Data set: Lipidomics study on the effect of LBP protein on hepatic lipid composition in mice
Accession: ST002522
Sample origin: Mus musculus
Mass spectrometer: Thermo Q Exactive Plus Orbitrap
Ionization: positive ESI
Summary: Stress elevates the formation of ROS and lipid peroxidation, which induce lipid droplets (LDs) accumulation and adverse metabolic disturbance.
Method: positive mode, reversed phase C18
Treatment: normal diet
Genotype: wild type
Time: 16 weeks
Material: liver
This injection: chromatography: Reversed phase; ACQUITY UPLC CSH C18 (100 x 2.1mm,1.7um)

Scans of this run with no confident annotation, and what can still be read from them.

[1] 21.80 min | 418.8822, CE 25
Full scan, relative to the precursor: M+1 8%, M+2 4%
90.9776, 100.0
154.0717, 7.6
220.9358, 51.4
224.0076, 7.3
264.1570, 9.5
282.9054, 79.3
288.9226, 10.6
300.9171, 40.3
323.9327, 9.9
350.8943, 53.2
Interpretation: Reads as inorganic or metal-containing ion.

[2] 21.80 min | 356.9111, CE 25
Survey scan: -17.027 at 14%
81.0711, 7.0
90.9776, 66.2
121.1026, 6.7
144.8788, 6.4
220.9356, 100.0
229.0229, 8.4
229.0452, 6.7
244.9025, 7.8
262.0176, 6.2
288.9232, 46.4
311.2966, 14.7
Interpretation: Low-mass fragments fit 121.1026 C9H13+, 81.0711 C6H9+.

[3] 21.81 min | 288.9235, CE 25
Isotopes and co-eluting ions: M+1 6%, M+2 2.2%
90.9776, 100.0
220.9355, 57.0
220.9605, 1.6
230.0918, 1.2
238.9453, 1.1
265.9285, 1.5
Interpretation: Reads as inorganic or metal-containing ion.

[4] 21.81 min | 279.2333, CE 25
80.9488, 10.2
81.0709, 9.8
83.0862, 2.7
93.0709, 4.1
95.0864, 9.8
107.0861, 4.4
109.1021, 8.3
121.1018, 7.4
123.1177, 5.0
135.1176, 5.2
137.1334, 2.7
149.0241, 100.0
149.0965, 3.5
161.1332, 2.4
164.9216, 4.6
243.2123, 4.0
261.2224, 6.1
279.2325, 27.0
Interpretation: The ion is C18H31O2+. Much of the strong signal is not assigned to this ion. The spectrum may be mixed.

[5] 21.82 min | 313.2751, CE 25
81.0708, 18.6 C6H9+
83.0864, 18.0 C6H11+
90.9775, 12.1
95.0862, 23.4 C7H11+
97.1020, 20.5 C7H13+
109.1020, 22.6 C8H13+
123.1177, 16.1 C9H15+
164.9216, 9.7
235.1691, 11.3
235.2071, 12.1 C16H27O+ loss of C3H10O2
248.9012, 27.1
249.2221, 14.3
253.2180, 9.8 C16H29O2+ loss of C3H8O
266.9122, 13.7
271.2278, 37.2
277.2169, 29.8
295.2279, 49.3
313.2748, 100.0 C19H37O3+ precursor
Interpretation: The ion is C19H37O3+. Possibly formed in the source. The spectrum may be mixed.

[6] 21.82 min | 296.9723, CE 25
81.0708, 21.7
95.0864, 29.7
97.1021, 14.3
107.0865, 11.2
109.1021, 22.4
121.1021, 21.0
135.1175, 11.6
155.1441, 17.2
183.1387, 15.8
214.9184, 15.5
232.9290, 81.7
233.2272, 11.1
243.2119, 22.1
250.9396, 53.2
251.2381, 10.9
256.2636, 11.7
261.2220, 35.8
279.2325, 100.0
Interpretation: Low-mass fragments fit 95.0864 C7H11+, 81.0708 C6H9+. The spectrum may be mixed.

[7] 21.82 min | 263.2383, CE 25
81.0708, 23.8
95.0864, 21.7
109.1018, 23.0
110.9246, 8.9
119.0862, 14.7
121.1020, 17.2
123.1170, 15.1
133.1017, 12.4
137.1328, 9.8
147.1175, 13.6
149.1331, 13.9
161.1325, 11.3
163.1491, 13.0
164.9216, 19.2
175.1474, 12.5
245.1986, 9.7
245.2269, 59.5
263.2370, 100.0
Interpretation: Low-mass fragments fit 163.1491 C12H19+, 149.1331 C11H17+, 147.1175 C11H15+, 133.1017 C10H13+, 121.1020 C9H13+, 119.0862 C9H11+, 109.1018 C8H13+, 95.0864 C7H11+, 81.0708 C6H9+. The spectrum may be mixed.

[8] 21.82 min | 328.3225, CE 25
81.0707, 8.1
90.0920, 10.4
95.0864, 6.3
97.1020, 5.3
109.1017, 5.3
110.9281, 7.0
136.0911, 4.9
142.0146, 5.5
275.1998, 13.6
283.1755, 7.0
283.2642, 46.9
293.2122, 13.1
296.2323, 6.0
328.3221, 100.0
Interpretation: The ion is C20H42NO2+. The spectrum may be mixed.

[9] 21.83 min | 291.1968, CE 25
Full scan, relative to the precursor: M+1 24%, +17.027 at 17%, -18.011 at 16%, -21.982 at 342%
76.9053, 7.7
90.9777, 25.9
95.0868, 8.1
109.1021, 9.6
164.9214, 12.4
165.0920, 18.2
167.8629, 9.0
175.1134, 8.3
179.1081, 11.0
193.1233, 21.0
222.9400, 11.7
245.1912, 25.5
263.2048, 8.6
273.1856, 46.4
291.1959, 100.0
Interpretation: Losses from the precursor: CH2O2 to 245.1912. Low-mass fragments fit 109.1021 C8H13+, 95.0868 C7H11+.

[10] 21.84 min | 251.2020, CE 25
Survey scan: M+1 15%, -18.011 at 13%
81.0707, 22.6 C6H9+
93.0706, 11.2 C7H9+
95.0863, 23.8 C7H11+
98.9850, 35.0
107.0865, 11.6 C8H11+
109.1019, 21.8 C8H13+
113.0968, 12.2 C7H13O+
121.1018, 25.2 C9H13+
123.0816, 9.6 C8H11O+
123.1172, 12.2 C9H15+
133.1012, 10.1
135.0810, 11.5 C9H11O+
135.1176, 15.9 C10H15+
147.1174, 11.7 C11H15+
215.1804, 30.1 C16H23+ loss of 2 H2O
233.1183, 11.6
233.1907, 24.6
251.2021, 100.0 C16H27O2+ precursor
Interpretation: The ion is C16H27O2+.

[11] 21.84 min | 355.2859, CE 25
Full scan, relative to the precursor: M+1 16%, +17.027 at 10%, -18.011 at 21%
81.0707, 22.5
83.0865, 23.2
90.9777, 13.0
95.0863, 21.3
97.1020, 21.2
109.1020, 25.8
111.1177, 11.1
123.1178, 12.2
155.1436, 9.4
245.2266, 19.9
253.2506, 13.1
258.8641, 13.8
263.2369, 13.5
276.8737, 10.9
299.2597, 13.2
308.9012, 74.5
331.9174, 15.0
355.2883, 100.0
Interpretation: Tentative composition C21H39O4+. Possibly formed in the source.

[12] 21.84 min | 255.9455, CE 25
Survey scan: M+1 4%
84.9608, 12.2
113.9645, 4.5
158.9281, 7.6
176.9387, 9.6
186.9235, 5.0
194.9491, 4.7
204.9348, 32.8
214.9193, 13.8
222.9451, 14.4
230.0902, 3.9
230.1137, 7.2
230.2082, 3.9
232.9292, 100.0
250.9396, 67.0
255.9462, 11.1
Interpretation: Reads as inorganic or metal-containing ion.

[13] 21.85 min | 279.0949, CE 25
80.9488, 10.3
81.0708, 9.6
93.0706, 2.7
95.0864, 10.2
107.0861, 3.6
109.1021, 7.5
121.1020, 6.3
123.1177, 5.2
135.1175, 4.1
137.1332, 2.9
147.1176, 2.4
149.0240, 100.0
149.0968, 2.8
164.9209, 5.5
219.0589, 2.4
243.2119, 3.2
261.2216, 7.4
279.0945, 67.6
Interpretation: Low-mass fragments fit 95.0864 C7H11+, 81.0708 C6H9+. The spectrum may be mixed.

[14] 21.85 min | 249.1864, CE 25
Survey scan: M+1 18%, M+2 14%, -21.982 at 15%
81.0707, 19.5 C6H9+
93.0709, 16.4 C7H9+
95.0500, 13.3 C6H7O+
95.0862, 18.2 C7H11+
107.0863, 15.5 C8H11+
109.1020, 21.0 C8H13+
133.1021, 18.5 C10H13+
135.1175, 16.7 C10H15+
149.1328, 13.6 C11H17+
151.1123, 13.7 C10H15O+ loss of C6H10O
166.8667, 13.4
175.1489, 13.7 C13H19+ loss of C3H6O2
203.1801, 27.4
221.1905, 36.5
228.8501, 15.2
231.1750, 14.6
231.2112, 16.1
249.1866, 100.0 C16H25O2+ precursor
Interpretation: The ion is C16H25O2+.

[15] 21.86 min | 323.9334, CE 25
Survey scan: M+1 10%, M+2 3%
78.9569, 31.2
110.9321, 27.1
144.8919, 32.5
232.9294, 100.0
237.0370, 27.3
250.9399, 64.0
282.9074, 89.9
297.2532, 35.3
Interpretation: Reads as inorganic or metal-containing ion.

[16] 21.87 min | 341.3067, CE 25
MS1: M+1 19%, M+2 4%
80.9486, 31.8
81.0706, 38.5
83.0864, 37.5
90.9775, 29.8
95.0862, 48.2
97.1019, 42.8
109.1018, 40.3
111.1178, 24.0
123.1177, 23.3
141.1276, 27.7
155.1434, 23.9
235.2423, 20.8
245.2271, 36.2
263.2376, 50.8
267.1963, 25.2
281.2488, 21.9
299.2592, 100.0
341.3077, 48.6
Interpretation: Tentative composition C21H41O3+.

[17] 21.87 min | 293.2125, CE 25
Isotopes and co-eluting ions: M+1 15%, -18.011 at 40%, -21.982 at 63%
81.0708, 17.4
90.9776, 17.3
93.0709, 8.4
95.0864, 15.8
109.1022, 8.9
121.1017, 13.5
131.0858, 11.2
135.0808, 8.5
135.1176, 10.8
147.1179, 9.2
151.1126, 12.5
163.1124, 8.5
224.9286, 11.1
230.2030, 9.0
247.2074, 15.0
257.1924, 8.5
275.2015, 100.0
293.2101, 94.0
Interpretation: Losses from the precursor: CH2O2 to 247.2074. Low-mass fragments fit 147.1179 C11H15+, 135.1176 C10H15+, 121.1017 C9H13+, 109.1022 C8H13+, 95.0864 C7H11+, 93.0709 C7H9+, 81.0708 C6H9+.

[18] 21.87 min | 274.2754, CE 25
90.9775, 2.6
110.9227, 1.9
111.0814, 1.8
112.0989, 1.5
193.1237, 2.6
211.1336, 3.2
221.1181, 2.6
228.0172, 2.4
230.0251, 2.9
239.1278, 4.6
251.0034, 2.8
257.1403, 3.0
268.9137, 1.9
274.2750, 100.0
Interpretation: Tentative composition C16H36NO2+. This scan alone may not settle the call. The spectrum may be mixed.

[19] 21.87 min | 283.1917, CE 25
81.0707, 35.5 C6H9+
83.0865, 34.1 C6H11+
89.0605, 80.8
95.0863, 56.7 C7H11+
109.1023, 63.2 C8H13+
121.1016, 36.2 C9H13+
123.0808, 31.2 C8H11O+
123.1178, 35.4 C9H15+
133.0868, 35.0
149.0965, 29.8 C10H13O+
229.1602, 30.8 C16H21O+ loss of 3 H2O
232.9293, 47.6
237.1860, 35.2 C15H25O2+ loss of CH2O2
241.1434, 32.8
247.1709, 84.4 C16H23O2+ loss of 2 H2O
265.1814, 100.0 C16H25O3+ loss of H2O
265.2166, 62.4
283.1917, 30.6 C16H27O4+ precursor
Interpretation: C16H27O4+; most likely C16H26O4 as [M+H]+. No structure assigned. The spectrum may be mixed.

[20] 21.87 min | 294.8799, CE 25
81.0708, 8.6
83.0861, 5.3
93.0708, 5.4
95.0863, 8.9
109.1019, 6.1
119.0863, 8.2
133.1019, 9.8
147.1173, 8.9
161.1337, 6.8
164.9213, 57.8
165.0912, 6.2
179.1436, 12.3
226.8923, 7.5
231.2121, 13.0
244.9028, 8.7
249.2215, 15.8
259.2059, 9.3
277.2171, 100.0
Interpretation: Low-mass fragments fit 93.0708 C7H9+, 83.0861 C6H11+, 81.0708 C6H9+. The spectrum may be mixed.

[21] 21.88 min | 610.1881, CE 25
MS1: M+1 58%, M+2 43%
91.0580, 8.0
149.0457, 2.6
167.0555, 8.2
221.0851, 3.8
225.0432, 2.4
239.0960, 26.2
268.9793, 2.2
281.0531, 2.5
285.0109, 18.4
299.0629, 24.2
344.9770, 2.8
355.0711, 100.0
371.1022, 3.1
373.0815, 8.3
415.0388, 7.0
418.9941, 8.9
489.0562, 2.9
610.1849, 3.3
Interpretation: Reads as siloxane background ion.

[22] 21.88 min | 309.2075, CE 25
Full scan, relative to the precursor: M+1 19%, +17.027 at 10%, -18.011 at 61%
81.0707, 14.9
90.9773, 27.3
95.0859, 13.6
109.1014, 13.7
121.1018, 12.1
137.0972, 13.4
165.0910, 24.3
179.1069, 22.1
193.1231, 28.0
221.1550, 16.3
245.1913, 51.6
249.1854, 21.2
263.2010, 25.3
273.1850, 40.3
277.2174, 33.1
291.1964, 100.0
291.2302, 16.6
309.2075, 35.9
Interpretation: The ion is C18H29O4+. This ion alone may not settle the call.

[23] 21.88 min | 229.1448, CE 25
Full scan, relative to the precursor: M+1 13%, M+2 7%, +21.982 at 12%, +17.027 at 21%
81.0707, 13.1 C6H9+
83.0865, 7.8 C6H11+
95.0861, 7.2 C7H11+
109.1020, 100.0 C8H13+
111.0811, 7.0 C7H11O+
119.0863, 10.5 C9H11+
123.0809, 11.2 C8H11O+
137.0605, 18.1
137.0968, 8.4 C9H13O+ loss of C3H8O3
147.1178, 11.9 C11H15+ loss of CH6O4
151.0758, 11.2 C9H11O2+ loss of C3H10O2
155.1075, 13.6 C9H15O2+ loss of C3H6O2
165.0919, 7.4 C10H13O2+ loss of C2H8O2
165.1284, 8.2 C11H17O+ loss of CH2O2 + H2O
169.0865, 12.0 C9H13O3+ loss of C3H8O
173.1185, 42.8 C9H17O3+ loss of C3H4O
187.0971, 11.3 C9H15O4+ loss of C3H6
229.1440, 92.2 C12H21O4+ precursor
Interpretation: Tentative composition C12H21O4+. Possibly formed in the source.

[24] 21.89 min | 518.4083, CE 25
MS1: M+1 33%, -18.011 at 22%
97.1021, 21.2 C7H13+
152.0202, 12.6 C3H6NO6+
189.1125, 27.0
227.1294, 64.1 C12H19O4+
245.1405, 55.7 C12H21O5+
313.2738, 71.9
483.3706, 100.0 C28H51O6+ loss of H2O + NH3
Interpretation: Tentative composition C28H56NO7+.

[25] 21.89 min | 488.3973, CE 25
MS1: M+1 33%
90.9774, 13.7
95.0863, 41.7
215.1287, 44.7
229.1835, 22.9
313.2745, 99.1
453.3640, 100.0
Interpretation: The ion is C27H54NO6+. This scan alone may not settle the call.
